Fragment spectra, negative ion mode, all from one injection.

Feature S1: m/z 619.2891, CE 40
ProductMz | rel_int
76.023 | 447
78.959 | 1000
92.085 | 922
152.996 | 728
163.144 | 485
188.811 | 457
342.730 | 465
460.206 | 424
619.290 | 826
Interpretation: Composition C29H48O12P-; not identified further. A better scan would help confirm this. RT = 12.6 min

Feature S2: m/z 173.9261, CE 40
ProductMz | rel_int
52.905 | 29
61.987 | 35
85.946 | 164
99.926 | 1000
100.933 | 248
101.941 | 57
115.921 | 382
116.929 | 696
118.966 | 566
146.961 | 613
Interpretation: Reads as inorganic or metal-containing ion. RT = 12.6 min

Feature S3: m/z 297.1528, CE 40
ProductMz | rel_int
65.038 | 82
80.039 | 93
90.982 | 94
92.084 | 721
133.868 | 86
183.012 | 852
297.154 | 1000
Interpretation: Ion formula probably C16H25O3S-. A better scan would help confirm this. RT = 12.6 min

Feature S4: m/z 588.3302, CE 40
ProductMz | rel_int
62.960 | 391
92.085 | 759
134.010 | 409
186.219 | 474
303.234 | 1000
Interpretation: Tentatively the lipid LPC 20:4 (C28H50NO7P, [M+HCOO]-). Much of the strong signal is not assigned to this ion. RT = 12.6 min

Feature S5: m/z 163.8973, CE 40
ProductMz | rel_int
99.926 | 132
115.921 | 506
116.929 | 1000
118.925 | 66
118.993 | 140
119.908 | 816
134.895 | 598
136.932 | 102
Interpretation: Reads as inorganic or metal-containing ion. RT = 12.7 min

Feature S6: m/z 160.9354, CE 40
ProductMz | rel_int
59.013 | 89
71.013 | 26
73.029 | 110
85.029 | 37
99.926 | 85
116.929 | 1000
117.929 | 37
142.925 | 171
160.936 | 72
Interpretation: Reads as inorganic or metal-containing ion. RT = 12.7 min

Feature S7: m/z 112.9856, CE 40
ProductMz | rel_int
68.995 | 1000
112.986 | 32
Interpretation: Likely Trifluoroacetic acid, O=C(O)C(F)(F)F (C2HF3O2, [M-H]-). Class: Carboxylic acids and derivatives. A better scan would help confirm this. RT = 12.7 min.
Ranked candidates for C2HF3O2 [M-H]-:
Trifluoroacetic acid, O=C(O)C(F)(F)F, p=0.76
none of these, p=0.24
Annotated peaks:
m/z 112.986 C2F3O2- (precursor)
m/z 68.995 CF3- (loss of CO2)

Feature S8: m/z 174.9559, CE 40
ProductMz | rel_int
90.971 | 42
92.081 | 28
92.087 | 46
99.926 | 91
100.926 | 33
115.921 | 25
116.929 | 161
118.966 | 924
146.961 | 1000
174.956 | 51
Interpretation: Probably not a sample metabolite as such: calcium adduct ion, CaC3H3O6-. RT = 12.7 min

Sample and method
Species: Canis lupus familiaris
Instrument: Thermo Q Exactive Orbitrap
This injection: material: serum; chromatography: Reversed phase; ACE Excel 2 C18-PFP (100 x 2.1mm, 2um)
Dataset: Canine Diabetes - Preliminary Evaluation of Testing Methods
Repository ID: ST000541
